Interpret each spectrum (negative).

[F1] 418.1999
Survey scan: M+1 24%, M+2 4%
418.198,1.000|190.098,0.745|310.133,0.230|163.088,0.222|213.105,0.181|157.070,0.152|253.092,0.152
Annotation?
Ion C22H24N7O2-, likely [M-H]- of C22H25N7O2; structure open. A better scan would help confirm this. Retention time: 323 s.
Ranked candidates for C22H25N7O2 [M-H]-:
- Cn1cc(-c2[nH]c3cc(NC(=O)C(N)C4CCCCC4)cc4c3c2C=NNC4=O)cn1: 0.28
- other: 0.72

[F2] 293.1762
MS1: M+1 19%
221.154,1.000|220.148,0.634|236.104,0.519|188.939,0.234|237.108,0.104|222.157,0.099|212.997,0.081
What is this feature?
Tentatively CC(C)(C)C1=CC(O)(CCC(=O)O)C=C(C(C)(C)C)C1=O or a related isomer (C17H26O4, [M-H]-). Retention time: 324 s.
Ranked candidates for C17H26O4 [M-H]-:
- CC(C)(C)C1=CC(O)(CCC(=O)O)C=C(C(C)(C)C)C1=O: 0.43
- 2-(3,5-ditert-butyl-4-hydroxyphenoxy)propanoic acid, CC(Oc1cc(C(C)(C)C)c(O)c(C(C)(C)C)c1)C(=O)O: 0.10
- other: 0.47

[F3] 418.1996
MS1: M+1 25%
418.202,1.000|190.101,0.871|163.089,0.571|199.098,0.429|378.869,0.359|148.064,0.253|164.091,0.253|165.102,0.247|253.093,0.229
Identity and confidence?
Tentative composition C22H24N7O2-. A better scan would help confirm this. Retention time: 324 s.
Ranked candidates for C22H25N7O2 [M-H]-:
- Cn1cc(-c2[nH]c3cc(NC(=O)C(N)C4CCCCC4)cc4c3c2C=NNC4=O)cn1: 0.24
- Cc1n[nH]c(C)c1Cc1c(C(=O)N2CCC(c3ccnc4ccnn34)CC2)noc1C: 0.03
- other: 0.73

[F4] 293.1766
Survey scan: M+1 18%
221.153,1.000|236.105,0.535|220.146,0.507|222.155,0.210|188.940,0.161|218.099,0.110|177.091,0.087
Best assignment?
Composition C17H25O4-; not identified further. A better scan would help confirm this. Retention time: 325 s.

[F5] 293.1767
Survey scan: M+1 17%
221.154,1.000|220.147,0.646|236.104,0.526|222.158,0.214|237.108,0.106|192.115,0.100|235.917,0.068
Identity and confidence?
Tentatively CC(C)(C)C1=CC(O)(CCC(=O)O)C=C(C(C)(C)C)C1=O or a related isomer (C17H26O4, [M-H]-). Retention time: 326 s.
Ranked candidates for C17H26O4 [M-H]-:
- CC(C)(C)C1=CC(O)(CCC(=O)O)C=C(C(C)(C)C)C1=O: 0.44
- 2-(3,5-ditert-butyl-4-hydroxyphenoxy)propanoic acid, CC(Oc1cc(C(C)(C)C)c(O)c(C(C)(C)C)c1)C(=O)O: 0.10
- other: 0.46

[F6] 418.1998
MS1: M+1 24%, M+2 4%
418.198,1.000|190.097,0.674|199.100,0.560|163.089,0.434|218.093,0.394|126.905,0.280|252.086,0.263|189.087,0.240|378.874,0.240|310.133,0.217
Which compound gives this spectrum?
Tentative composition C22H24N7O2-. A better scan would help confirm this. Retention time: 326 s.
Ranked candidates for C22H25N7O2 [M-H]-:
- Cn1cc(-c2[nH]c3cc(NC(=O)C(N)C4CCCCC4)cc4c3c2C=NNC4=O)cn1: 0.24
- Cc1n[nH]c(C)c1Cc1c(C(=O)N2CCC(c3ccnc4ccnn34)CC2)noc1C: 0.03
- other: 0.73

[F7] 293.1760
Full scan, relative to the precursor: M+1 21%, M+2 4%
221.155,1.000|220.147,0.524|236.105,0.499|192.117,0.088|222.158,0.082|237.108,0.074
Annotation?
Tentatively CC(C)(C)C1=CC(O)(CCC(=O)O)C=C(C(C)(C)C)C1=O or a related isomer (C17H26O4, [M-H]-). Class: Prenol lipids. Retention time: 330 s.
Ranked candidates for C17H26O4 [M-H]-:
- CC(C)(C)C1=CC(O)(CCC(=O)O)C=C(C(C)(C)C)C1=O: 0.44
- 2-(3,5-ditert-butyl-4-hydroxyphenoxy)propanoic acid, CC(Oc1cc(C(C)(C)C)c(O)c(C(C)(C)C)c1)C(=O)O: 0.10
- other: 0.46

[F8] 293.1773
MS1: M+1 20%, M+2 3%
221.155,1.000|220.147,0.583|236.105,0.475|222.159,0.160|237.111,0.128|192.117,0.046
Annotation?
Tentatively CC(C)(C)C1=CC(O)(CCC(=O)O)C=C(C(C)(C)C)C1=O or a related isomer (C17H26O4, [M-H]-). Retention time: 331 s.
Ranked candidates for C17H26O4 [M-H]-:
- CC(C)(C)C1=CC(O)(CCC(=O)O)C=C(C(C)(C)C)C1=O: 0.44
- 2-(3,5-ditert-butyl-4-hydroxyphenoxy)propanoic acid, CC(Oc1cc(C(C)(C)C)c(O)c(C(C)(C)C)c1)C(=O)O: 0.10
- other: 0.46

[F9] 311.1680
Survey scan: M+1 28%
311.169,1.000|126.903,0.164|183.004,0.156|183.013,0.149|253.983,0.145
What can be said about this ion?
Composition C17H27O3S-; not identified further. A better scan would help confirm this. Retention time: 405 s.

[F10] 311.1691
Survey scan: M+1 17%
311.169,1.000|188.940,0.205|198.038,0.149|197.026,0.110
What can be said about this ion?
Tentative composition C17H27O3S-. A better scan would help confirm this. Retention time: 406 s.

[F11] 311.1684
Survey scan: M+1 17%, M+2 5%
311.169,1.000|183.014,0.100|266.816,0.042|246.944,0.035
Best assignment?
Composition C17H27O3S-; not identified further. A better scan would help confirm this. Retention time: 409 s.

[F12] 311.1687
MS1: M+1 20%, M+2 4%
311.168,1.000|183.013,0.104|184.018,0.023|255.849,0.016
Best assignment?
Tentatively 4-undecan-3-ylbenzenesulfonic acid, CCCCCCCCC(CC)c1ccc(S(=O)(=O)O)cc1 or a related isomer (C17H28O3S, [M-H]-). Retention time: 411 s.
Ranked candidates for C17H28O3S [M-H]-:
- 4-undecan-3-ylbenzenesulfonic acid, CCCCCCCCC(CC)c1ccc(S(=O)(=O)O)cc1: 0.28
- 4-undecylbenzenesulfonic acid, CCCCCCCCCCCc1ccc(S(=O)(=O)O)cc1: 0.12
- C11-LAS, CCCCCCC(CCCC)c1ccc(S(=O)(=O)O)cc1: 0.06
- 4-undecan-2-ylbenzenesulfonic acid, CCCCCCCCCC(C)c1ccc(S(=O)(=O)O)cc1: 0.03
- other: 0.51

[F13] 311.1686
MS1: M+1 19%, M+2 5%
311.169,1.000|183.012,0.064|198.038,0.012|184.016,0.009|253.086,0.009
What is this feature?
Ion C17H27O3S-, likely [M-H]- of C17H28O3S; structure open. Class: Benzene and substituted derivatives. A better scan would help confirm this. Retention time: 415 s.
Ranked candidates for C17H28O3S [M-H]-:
- 4-undecan-3-ylbenzenesulfonic acid, CCCCCCCCC(CC)c1ccc(S(=O)(=O)O)cc1: 0.12
- 4-undecan-6-ylbenzenesulfonic acid, CCCCCC(CCCCC)c1ccc(S(=O)(=O)O)cc1: 0.10
- C11-LAS, CCCCCCC(CCCC)c1ccc(S(=O)(=O)O)cc1: 0.06
- 4-undecan-2-ylbenzenesulfonic acid, CCCCCCCCCC(C)c1ccc(S(=O)(=O)O)cc1: 0.06
- other: 0.66

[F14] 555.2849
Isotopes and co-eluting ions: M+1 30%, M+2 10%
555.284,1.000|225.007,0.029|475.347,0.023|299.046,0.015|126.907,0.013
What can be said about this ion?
Ion C25H47O11S-, likely [M-H]- of C25H48O11S; structure open. Retention time: 418 s.

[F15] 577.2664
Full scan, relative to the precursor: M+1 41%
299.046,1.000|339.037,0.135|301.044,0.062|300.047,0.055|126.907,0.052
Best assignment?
Composition C25H46NaO11S-; not identified further. This ion alone may not settle the call. Retention time: 419 s.

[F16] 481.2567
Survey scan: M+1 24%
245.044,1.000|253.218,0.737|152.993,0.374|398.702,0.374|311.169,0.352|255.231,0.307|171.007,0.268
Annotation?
Composition C22H42O9P-; not identified further. Retention time: 420 s.

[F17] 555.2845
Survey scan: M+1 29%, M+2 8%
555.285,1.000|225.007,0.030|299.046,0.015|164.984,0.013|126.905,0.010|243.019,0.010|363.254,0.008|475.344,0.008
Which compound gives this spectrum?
Tentatively the lipid SQMG 16:0 (C25H48O11S, [M-H]-). Retention time: 422 s.

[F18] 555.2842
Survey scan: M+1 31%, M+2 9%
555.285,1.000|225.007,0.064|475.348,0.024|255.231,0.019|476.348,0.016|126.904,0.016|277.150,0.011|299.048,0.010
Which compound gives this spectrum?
Ion C25H47O11S-, likely [M-H]- of C25H48O11S; structure open. Retention time: 423 s.

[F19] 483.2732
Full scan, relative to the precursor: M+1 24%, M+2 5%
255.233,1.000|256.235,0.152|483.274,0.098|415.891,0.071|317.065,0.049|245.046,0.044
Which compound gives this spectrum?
Tentatively the lipid LPG 16:0 (C22H45O9P, [M-H]-). Retention time: 427 s.

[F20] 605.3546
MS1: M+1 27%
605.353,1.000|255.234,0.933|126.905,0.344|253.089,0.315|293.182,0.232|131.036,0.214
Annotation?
Tentative composition C30H53O12-. A better scan would help confirm this. Retention time: 430 s.

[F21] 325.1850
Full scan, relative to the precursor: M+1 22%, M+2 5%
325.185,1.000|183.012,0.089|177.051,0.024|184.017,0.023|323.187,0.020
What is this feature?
[M-H]- of C18H30O3S; probably Dodecylbenzenesulfonic acid, CCCCCCCCCCCCc1ccc(S(=O)(=O)O)cc1 or a near isomer. Retention time: 432 s.
Ranked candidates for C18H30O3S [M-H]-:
- Dodecylbenzenesulfonic acid, CCCCCCCCCCCCc1ccc(S(=O)(=O)O)cc1: 0.48
- 4-dodecan-3-ylbenzenesulfonic acid, CCCCCCCCCC(CC)c1ccc(S(=O)(=O)O)cc1: 0.10
- 2-dodecylbenzenesulfonic acid, CCCCCCCCCCCCc1ccccc1S(=O)(=O)O: 0.05
- other: 0.37

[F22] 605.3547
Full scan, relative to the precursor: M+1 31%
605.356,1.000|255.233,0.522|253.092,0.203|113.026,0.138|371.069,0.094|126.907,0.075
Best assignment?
Tentative composition C30H53O12-. Retention time: 433 s.

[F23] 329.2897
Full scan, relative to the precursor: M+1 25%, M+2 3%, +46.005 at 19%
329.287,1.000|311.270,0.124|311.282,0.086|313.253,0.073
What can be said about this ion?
Tentative composition C20H41OS-. A better scan would help confirm this. Retention time: 513 s.

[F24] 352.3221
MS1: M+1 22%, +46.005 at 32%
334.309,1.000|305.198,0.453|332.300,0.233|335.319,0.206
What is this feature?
Composition C22H42NO2-; not identified further. A better scan would help confirm this. Retention time: 527 s.

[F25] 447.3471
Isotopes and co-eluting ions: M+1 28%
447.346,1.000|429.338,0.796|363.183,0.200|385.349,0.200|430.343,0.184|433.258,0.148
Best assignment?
Ion C28H47O4-, likely [M-H]- of C28H48O4; structure open. Retention time: 532 s.

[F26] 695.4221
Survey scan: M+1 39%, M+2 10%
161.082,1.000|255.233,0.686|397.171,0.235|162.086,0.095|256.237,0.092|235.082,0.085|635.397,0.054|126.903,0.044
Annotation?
Tentative composition C34H63O14-. Retention time: 535 s.

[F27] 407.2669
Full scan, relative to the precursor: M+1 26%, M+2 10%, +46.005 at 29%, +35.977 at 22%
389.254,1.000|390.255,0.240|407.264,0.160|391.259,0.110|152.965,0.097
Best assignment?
Tentative composition C20H39O8-. A better scan would help confirm this. Retention time: 535 s.

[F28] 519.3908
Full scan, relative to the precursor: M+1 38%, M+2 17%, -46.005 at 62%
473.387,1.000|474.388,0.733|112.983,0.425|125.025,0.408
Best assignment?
Tentative composition C28H55O8-. A better scan would help confirm this. Retention time: 536 s.

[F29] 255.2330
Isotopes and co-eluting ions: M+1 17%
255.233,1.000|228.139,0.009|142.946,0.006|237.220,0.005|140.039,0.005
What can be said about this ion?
Tentative composition C16H31O2-. Retention time: 537 s.

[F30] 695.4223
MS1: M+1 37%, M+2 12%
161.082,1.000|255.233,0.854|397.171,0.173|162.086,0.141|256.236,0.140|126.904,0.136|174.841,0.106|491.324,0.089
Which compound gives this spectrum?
Tentative composition C34H63O14-. Retention time: 537 s.

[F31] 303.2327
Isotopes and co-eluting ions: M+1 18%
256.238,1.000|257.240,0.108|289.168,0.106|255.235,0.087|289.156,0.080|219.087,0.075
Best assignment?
Tentative composition C20H31O2-. A better scan would help confirm this. Much of the strong signal is not assigned to this ion. Retention time: 539 s.

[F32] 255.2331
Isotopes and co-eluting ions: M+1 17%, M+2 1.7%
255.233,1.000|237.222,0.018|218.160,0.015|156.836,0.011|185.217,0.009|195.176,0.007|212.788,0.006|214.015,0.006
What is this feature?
Composition C16H31O2-; not identified further. Retention time: 541 s.

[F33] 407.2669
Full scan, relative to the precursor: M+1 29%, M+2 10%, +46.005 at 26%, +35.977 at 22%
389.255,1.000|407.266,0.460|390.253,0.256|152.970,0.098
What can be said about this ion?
Composition C20H39O8-; not identified further. A better scan would help confirm this. Retention time: 542 s.

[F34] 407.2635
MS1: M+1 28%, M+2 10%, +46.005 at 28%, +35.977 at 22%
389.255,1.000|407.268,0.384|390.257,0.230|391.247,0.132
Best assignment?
Composition C20H39O8-; not identified further. A better scan would help confirm this. Retention time: 544 s.

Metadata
Source: Asparagopsis taxiformis
Instrument: Bruker timsTOF
Sample: material: gametophyte thalli; time: Fall; sampling year: 2021; site: Bat galim; fractiontype: H'
Title: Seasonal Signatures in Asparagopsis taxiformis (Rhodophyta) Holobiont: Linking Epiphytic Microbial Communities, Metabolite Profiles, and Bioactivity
